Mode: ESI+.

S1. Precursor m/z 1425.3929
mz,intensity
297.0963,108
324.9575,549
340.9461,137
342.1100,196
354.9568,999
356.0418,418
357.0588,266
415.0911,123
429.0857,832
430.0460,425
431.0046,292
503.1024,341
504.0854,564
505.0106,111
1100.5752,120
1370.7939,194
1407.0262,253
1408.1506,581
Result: Likely siloxane background ion. This scan alone may not settle the call. Confidence 0.93. tR 1607 s.

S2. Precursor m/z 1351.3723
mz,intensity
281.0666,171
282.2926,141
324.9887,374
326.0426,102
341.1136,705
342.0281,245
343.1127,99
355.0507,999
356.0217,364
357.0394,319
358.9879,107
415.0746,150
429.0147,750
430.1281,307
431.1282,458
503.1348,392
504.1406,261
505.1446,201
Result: Likely siloxane background ion. This scan alone may not settle the call. Confidence 0.93. tR 1588 s.

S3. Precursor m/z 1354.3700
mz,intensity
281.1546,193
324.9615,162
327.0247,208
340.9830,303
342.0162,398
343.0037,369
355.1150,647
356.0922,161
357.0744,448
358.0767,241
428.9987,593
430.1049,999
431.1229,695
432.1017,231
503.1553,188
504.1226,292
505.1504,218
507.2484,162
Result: Likely siloxane background ion. This scan alone may not settle the call. Confidence 0.93. tR 1589 s.

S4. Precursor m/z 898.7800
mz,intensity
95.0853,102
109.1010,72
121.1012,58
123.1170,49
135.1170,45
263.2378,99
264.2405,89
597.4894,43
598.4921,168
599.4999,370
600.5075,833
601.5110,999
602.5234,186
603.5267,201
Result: By mass alone: 121.1012 C9H13+, 109.1010 C8H13+, 95.0853 C7H11+. No formula scored well. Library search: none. tR 1606 s.

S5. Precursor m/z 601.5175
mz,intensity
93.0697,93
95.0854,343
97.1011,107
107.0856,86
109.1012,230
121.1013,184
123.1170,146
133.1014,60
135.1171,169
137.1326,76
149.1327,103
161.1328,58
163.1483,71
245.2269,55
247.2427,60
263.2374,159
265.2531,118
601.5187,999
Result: Likely formula C39H70O5 ([M+H-H2O]+, ion C39H69O4+). Confidence 0.85. tR 1633 s.
Fragment ions: 601.5187 C39H69O4+ (precursor) | 265.2531 C18H33O+ | 263.2374 C18H31O+ | 247.2427 C18H31+ | 245.2269 C18H29+ | 163.1483 C12H19+ | 161.1328 C12H17+ | 149.1327 C11H17+ | 137.1326 C10H17+ | 135.1171 C10H15+ | 133.1014 C10H13+ | 123.1170 C9H15+ | 121.1013 C9H13+ | 109.1012 C8H13+ | 107.0856 C8H11+ | 97.1011 C7H13+ | 95.0854 C7H11+ | 93.0697 C7H9+

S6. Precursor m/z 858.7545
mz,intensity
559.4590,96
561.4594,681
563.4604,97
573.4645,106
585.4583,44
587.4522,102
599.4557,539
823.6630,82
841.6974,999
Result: The ion is C54H100NO6+. This scan alone may not settle the call. Much of the strong signal is not assigned to this ion. tR 1617 s.

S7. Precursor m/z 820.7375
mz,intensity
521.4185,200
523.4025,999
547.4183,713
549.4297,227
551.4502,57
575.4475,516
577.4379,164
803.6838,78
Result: Best ion formula, uncertain: C51H98NO6+. This scan alone may not settle the call. Much of the strong signal is not assigned to this ion. tR 1635 s.

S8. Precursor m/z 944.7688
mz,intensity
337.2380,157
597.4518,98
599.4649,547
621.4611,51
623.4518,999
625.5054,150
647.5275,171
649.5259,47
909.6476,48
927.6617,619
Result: The ion is C61H102NO6+. This scan alone may not settle the call. tR 1587 s.

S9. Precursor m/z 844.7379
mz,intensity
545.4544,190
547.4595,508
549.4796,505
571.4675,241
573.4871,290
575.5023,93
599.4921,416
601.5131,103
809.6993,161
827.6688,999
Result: The ion is C53H98NO6+. tR 1606 s.

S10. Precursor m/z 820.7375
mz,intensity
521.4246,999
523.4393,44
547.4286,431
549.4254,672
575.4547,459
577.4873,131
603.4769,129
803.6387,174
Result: The ion is C51H98NO6+. This scan alone may not settle the call. Much of the strong signal is not assigned to this ion. tR 1624 s.

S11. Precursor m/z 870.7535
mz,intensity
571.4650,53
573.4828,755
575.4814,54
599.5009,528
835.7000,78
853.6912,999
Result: The ion is C55H100NO6+. tR 1600 s.

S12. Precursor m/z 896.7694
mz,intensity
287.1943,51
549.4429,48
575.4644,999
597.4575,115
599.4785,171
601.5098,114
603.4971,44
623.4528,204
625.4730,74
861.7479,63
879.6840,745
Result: The ion is C57H102NO6+. This scan alone may not settle the call. Much of the strong signal is not assigned to this ion. tR 1621 s.

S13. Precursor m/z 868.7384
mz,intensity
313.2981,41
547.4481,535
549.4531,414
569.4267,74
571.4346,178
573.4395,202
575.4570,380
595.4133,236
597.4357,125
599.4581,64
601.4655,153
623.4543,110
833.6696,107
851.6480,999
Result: Best ion formula, uncertain: C55H98NO6+. Much of the strong signal is not assigned to this ion. tR 1593 s.

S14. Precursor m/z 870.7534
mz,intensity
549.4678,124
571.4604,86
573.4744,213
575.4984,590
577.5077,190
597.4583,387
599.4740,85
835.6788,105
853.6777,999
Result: Best ion formula, uncertain: C55H100NO6+. Much of the strong signal is not assigned to this ion. tR 1617 s.

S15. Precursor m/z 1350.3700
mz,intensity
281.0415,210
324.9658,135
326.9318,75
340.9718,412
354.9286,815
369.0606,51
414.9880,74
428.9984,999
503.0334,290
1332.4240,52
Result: Likely siloxane background ion. This scan alone may not settle the call. Confidence 0.93. tR 1589 s.

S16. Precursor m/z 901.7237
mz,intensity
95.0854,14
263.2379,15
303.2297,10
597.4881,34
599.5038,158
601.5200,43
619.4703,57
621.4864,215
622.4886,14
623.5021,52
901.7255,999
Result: Best ion formula, uncertain: C57H98NaO6+. tR 1607 s.
Fragment ions: 901.7255 C57H98NaO6+ (precursor) | 601.5200 C39H69O4+ | 599.5038 C39H67O4+ | 597.4881 C39H65O4+ | 303.2297 C18H32NaO2+ | 263.2379 C18H31O+ | 95.0854 C7H11+

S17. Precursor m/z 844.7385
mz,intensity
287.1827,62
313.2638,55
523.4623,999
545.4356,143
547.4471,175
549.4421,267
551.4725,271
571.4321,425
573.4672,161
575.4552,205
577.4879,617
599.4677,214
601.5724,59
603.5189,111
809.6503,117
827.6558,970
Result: Best ion formula, uncertain: C53H98NO6+. tR 1619 s.

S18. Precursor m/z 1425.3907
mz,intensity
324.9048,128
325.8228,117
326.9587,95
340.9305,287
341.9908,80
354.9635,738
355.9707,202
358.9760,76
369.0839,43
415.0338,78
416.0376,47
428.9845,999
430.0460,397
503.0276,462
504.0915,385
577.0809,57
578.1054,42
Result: Likely siloxane background ion. This scan alone may not settle the call. Confidence 0.93. tR 1596 s.

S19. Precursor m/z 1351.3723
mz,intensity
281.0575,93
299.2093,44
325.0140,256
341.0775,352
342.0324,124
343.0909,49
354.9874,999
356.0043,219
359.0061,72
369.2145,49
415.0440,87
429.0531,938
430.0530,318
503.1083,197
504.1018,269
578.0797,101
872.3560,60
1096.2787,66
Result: Likely siloxane background ion. This scan alone may not settle the call. Confidence 0.93. tR 1589 s.

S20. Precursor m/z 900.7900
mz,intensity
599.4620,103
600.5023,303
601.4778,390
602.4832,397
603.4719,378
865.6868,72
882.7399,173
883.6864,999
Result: Best ion formula, uncertain: C57H104NO6+. What was isolated is the M+2 isotope of that ion. tR 1632 s.

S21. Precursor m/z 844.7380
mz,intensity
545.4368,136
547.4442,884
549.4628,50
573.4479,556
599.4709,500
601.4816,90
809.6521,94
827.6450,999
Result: The ion is C53H98NO6+. This scan alone may not settle the call. Much of the strong signal is not assigned to this ion. tR 1598 s.

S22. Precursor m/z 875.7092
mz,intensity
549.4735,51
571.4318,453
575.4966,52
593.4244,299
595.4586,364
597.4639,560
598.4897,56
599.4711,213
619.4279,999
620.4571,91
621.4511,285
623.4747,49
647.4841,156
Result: The ion is C55H96NaO6+. This scan alone may not settle the call. tR 1620 s.

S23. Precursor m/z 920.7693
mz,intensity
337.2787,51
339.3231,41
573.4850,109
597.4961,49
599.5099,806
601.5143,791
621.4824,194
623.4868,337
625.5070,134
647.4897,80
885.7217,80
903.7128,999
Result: The ion is C59H102NO6+. tR 1600 s.

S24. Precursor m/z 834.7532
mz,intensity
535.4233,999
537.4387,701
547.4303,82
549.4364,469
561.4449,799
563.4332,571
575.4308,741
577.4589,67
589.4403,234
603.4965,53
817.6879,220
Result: The ion is C52H100NO6+. This scan alone may not settle the call. Much of the strong signal is not assigned to this ion. tR 1641 s.

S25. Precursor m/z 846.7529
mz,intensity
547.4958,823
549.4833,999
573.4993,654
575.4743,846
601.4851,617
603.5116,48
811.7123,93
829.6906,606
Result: Best ion formula, uncertain: C53H100NO6+. tR 1626 s.

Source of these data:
Organism or sample type: Homo sapiens
Instrument: LTQ Velos ETD
Preparation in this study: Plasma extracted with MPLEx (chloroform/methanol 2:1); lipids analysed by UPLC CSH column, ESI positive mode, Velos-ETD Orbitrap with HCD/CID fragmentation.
Material: blood plasma
Clinical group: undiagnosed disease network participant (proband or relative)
Method: LC-MS/MS lipidomics, positive mode
Dataset: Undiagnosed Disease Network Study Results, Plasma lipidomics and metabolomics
